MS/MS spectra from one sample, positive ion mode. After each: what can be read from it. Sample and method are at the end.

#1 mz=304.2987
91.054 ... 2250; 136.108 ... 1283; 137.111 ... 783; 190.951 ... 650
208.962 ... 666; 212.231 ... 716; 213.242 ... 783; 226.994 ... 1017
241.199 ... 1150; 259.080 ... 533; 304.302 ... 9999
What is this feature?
Best ion formula, uncertain: C21H38N+. Retention 5.4 min.

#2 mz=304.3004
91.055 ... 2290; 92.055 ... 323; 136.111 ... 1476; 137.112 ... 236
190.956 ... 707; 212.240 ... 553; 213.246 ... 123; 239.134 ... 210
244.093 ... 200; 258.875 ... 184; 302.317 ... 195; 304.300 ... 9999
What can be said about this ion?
Ion C21H38N+, likely [M]+ of C21H38N; structure open. Likely class: Benzene and substituted derivatives. This scan alone may not settle the call. Retention 5.4 min.
Structure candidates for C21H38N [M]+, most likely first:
- Benzododecinium, CCCCCCCCCCCC[N+](C)(C)Cc1ccccc1 30%
- benzyl-dodecan-2-yl-dimethylazanium, CCCCCCCCCCC(C)[N+](C)(C)Cc1ccccc1 5%
- other 65%
Fragment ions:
- 91.055 = C7H7+
- 136.111 = C9H14N+
- 304.300 = C21H38N+ (precursor)

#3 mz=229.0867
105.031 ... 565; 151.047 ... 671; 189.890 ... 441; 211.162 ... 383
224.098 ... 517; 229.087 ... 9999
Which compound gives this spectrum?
Ion formula C14H13O3+; adduct and structure open. This scan alone may not settle the call. Retention 5.5 min.

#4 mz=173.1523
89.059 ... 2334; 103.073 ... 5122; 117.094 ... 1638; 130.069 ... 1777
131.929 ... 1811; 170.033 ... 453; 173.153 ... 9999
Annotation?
Best ion formula, uncertain: C10H21O2+. This scan alone may not settle the call. Retention 5.5 min.

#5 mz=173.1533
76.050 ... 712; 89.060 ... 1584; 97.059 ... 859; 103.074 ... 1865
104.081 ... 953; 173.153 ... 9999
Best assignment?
Ion formula C10H21O2+; adduct and structure open. This scan alone may not settle the call. Retention 5.5 min.

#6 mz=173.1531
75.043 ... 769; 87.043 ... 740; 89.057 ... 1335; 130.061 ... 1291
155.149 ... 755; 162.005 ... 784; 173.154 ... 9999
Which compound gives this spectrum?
Ion C10H21O2+, likely [M+H]+ of C10H20O2; structure open. Retention 5.5 min.

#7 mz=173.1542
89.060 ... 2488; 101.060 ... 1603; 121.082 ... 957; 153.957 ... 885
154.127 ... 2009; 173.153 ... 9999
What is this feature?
Ion C10H21O2+, likely [M+H]+ of C10H20O2; structure open. Retention 5.6 min.
Structure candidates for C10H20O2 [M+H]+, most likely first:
- Hexyl butyrate, CCCCCCOC(=O)CCC 33%
- Hexyl isobutyrate, CCCCCCOC(=O)C(C)C 5%
- Capric acid, CCCCCCCCCC(=O)O 4%
- other 58%
Fragment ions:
- 101.060 = C5H9O2+
- 173.153 = C10H21O2+ (precursor)

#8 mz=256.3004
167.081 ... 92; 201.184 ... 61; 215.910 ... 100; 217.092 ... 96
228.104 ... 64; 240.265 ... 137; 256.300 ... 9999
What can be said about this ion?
Best ion formula, uncertain: C17H38N+. This scan alone may not settle the call. Retention 5.6 min.

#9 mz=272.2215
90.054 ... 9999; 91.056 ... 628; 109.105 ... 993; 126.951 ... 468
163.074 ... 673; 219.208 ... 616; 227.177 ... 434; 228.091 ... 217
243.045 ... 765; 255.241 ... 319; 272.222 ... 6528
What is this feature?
Ion C15H30NO3+, likely [M+H]+ of C15H29NO3; structure open. Likely class: Carboxylic acids and derivatives. This scan alone may not settle the call. Retention 5.8 min.
Structure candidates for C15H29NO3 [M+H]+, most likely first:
- N-Dodecanoyl-N-methylglycine, CCCCCCCCCCCC(=O)N(C)CC(=O)O 26%
- 2-(dodecanoylamino)propanoic acid, CCCCCCCCCCCC(=O)NC(C)C(=O)O 4%
- 3-(dodecanoylamino)propanoic acid, CCCCCCCCCCCC(=O)NCCC(=O)O 3%
- other 67%
Fragment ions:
- 90.054 = C3H8NO2+
- 272.222 = C15H30NO3+ (precursor)

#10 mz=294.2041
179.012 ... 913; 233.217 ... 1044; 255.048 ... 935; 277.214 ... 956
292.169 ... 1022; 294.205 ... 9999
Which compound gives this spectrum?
Best ion formula, uncertain: C17H28NO3+. This scan alone may not settle the call. Retention 5.8 min.

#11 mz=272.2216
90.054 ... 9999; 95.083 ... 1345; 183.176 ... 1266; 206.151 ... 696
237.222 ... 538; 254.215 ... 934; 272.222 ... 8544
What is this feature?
Ion C15H30NO3+, likely [M+H]+ of C15H29NO3; structure open. Likely class: Carboxylic acids and derivatives. This scan alone may not settle the call. Retention 5.8 min.
Structure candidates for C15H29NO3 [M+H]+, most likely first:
- 2-(dodecanoylamino)propanoic acid, CCCCCCCCCCCC(=O)NC(C)C(=O)O 11%
- N-Dodecanoyl-N-methylglycine, CCCCCCCCCCCC(=O)N(C)CC(=O)O 4%
- other 85%
Fragment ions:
- 90.054 = C3H8NO2+
- 272.222 = C15H30NO3+ (precursor)

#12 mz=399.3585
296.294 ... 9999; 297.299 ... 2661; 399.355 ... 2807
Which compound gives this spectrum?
[M+H]+ of C23H46N2O3; a weak lead is pendecamaine, CCCCCCCCCCCCCCCC(=O)NCCC[N+](C)(C)CC(=O)[O-] or something close to it. Likely class: Carboxylic acids and derivatives. Retention 5.8 min.
Structure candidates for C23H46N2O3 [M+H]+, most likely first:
- pendecamaine, CCCCCCCCCCCCCCCC(=O)NCCC[N+](C)(C)CC(=O)[O-] 60%
- other 40%
Fragment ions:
- 296.294 = C19H38NO+
- 399.355 = C23H47N2O3+ (precursor)

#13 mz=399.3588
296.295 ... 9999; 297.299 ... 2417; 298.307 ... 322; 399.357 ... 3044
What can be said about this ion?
Likely pendecamaine, CCCCCCCCCCCCCCCC(=O)NCCC[N+](C)(C)CC(=O)[O-] or a close isomer (C23H46N2O3, [M+H]+). Likely class: Carboxylic acids and derivatives. Retention 5.9 min.
Structure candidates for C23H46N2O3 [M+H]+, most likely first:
- pendecamaine, CCCCCCCCCCCCCCCC(=O)NCCC[N+](C)(C)CC(=O)[O-] 80%
- other 20%
Fragment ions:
- 296.295 = C19H38NO+
- 399.357 = C23H47N2O3+ (precursor)

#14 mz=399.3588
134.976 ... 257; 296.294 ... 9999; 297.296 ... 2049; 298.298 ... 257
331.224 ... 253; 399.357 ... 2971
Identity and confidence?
Likely pendecamaine, CCCCCCCCCCCCCCCC(=O)NCCC[N+](C)(C)CC(=O)[O-] or a close isomer (C23H46N2O3, [M+H]+). Likely class: Carboxylic acids and derivatives. Retention 5.9 min.
Structure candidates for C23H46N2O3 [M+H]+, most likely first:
- pendecamaine, CCCCCCCCCCCCCCCC(=O)NCCC[N+](C)(C)CC(=O)[O-] 80%
- other 20%
Fragment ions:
- 296.294 = C19H38NO+
- 399.357 = C23H47N2O3+ (precursor)

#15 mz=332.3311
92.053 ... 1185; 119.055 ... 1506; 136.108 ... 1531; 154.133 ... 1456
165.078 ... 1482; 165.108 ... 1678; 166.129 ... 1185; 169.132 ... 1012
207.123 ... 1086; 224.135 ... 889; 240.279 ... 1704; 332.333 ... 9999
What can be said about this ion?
Best ion formula, uncertain: C23H42N+. Retention 5.9 min.

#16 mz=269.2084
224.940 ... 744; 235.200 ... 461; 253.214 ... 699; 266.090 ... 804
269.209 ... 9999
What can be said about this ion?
Best ion formula, uncertain: C14H30NaO3+. Retention 5.9 min.

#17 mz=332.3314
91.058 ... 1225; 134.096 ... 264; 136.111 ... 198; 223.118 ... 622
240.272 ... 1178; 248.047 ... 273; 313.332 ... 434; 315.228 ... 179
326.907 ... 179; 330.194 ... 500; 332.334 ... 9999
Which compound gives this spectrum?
Ion formula C23H42N+; adduct and structure open. Retention 5.9 min.

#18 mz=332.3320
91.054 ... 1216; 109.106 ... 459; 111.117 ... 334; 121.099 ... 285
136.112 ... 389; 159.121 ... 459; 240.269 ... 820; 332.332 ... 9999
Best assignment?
[M]+ of C23H42N; a weak lead is Benzyl-dimethyl-tetradecylammonium, CCCCCCCCCCCCCC[N+](C)(C)Cc1ccccc1 or something close to it. Likely class: Benzene and substituted derivatives. Retention 5.9 min.
Structure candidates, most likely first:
- Benzyl-dimethyl-tetradecylammonium, CCCCCCCCCCCCCC[N+](C)(C)Cc1ccccc1 as [M]+ 64%
- N-benzylhexadecan-1-amine, CCCCCCCCCCCCCCCCNCc1ccccc1 as [M+H]+ 7%
- Piptamine(antibiotic), CCCCCCCCCCCCCCCN(C)Cc1ccccc1 as [M+H]+ 4%
- other 25%
Fragment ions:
- 91.054 = C7H7+
- 111.117 = C8H15+
- 136.112 = C9H14N+
- 240.269 = C16H34N+
- 332.332 = C23H42N+ (precursor)

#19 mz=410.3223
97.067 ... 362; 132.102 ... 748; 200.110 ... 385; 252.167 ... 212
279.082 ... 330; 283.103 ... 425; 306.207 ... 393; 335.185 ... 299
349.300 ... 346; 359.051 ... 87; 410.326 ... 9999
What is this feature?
Best ion formula, uncertain: C22H45NNaO4+. Another ion of the same compound would help confirm this. Retention 5.9 min.

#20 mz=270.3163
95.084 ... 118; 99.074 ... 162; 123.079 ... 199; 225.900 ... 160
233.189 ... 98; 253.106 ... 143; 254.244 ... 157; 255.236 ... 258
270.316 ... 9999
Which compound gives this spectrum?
Best ion formula, uncertain: C18H40N+. Retention 6.1 min.

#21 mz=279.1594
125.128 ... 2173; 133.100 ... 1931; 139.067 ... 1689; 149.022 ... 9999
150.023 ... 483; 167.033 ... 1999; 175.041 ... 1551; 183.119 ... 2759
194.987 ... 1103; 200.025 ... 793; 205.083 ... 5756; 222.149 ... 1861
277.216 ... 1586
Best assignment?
[M+H]+ of C16H22O4; a weak lead is Dibutyl phthalate, CCCCOC(=O)c1ccccc1C(=O)OCCCC or something close to it. Much of the strong signal is not assigned to this ion. Retention 6.2 min.

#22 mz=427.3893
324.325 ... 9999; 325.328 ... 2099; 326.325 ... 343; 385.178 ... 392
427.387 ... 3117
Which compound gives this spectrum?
[M+H]+ of C25H50N2O3; a weak lead is carboxymethyl-dimethyl-[3-(octadecanoylamino)propyl]azanium, CCCCCCCCCCCCCCCCCC(=O)NCCC[N+](C)(C)CC(=O)[O-] or something close to it. Retention 6.4 min.
Structure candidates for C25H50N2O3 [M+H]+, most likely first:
- carboxymethyl-dimethyl-[3-(octadecanoylamino)propyl]azanium, CCCCCCCCCCCCCCCCCC(=O)NCCC[N+](C)(C)CC(=O)[O-] 61%
- CC(C)CCCCCCCCCCCCCCC(=O)NCCC[N+](C)(C)CC(=O)[O-] 4%
- other 35%
Fragment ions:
- 324.325 = C21H42NO+
- 427.387 = C25H51N2O3+ (precursor)

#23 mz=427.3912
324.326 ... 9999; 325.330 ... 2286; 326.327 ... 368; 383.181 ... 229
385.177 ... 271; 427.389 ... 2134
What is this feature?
[M+H]+ of C25H50N2O3; a weak lead is carboxymethyl-dimethyl-[3-(octadecanoylamino)propyl]azanium, CCCCCCCCCCCCCCCCCC(=O)NCCC[N+](C)(C)CC(=O)[O-] or something close to it. Retention 6.4 min.
Structure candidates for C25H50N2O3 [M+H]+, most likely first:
- carboxymethyl-dimethyl-[3-(octadecanoylamino)propyl]azanium, CCCCCCCCCCCCCCCCCC(=O)NCCC[N+](C)(C)CC(=O)[O-] 69%
- CC(C)CCCCCCCCCCCCCCC(=O)NCCC[N+](C)(C)CC(=O)[O-] 6%
- other 25%
Fragment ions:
- 324.326 = C21H42NO+
- 427.389 = C25H51N2O3+ (precursor)

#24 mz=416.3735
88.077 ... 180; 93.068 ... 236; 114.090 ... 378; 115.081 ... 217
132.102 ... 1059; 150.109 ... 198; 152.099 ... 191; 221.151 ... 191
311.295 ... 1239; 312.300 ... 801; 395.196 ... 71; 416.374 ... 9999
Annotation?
[M+H]+ of C24H49NO4; a weak lead is CCCCCCCCCCCCCCCCCC(=O)OCCN(CCO)CCO or something close to it. Likely class: Fatty Acyls. Retention 6.4 min.
Structure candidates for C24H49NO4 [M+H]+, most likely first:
- CCCCCCCCCCCCCCCCCC(=O)OCCN(CCO)CCO 59%
- other 41%
Fragment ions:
- 114.090 = C6H12NO+
- 132.102 = C6H14NO2+
- 311.295 = C20H39O2+
- 416.374 = C24H50NO4+ (precursor)

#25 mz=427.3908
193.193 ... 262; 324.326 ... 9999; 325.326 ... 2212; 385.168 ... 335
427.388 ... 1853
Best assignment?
[M+H]+ of C25H50N2O3; a weak lead is carboxymethyl-dimethyl-[3-(octadecanoylamino)propyl]azanium, CCCCCCCCCCCCCCCCCC(=O)NCCC[N+](C)(C)CC(=O)[O-] or something close to it. This scan alone may not settle the call. Retention 6.4 min.
Structure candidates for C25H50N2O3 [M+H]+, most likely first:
- carboxymethyl-dimethyl-[3-(octadecanoylamino)propyl]azanium, CCCCCCCCCCCCCCCCCC(=O)NCCC[N+](C)(C)CC(=O)[O-] 55%
- CC(C)CCCCCCCCCCCCCCC(=O)NCCC[N+](C)(C)CC(=O)[O-] 4%
- other 41%
Fragment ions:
- 324.326 = C21H42NO+
- 427.388 = C25H51N2O3+ (precursor)

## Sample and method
Organism: Homo sapiens
Acquired on: maXis
Preparation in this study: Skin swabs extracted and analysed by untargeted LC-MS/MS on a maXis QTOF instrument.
Material: skin swab
Clinical group: psoriasis
Dataset: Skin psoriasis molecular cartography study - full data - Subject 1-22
Keywords: Skin, Psoriasis
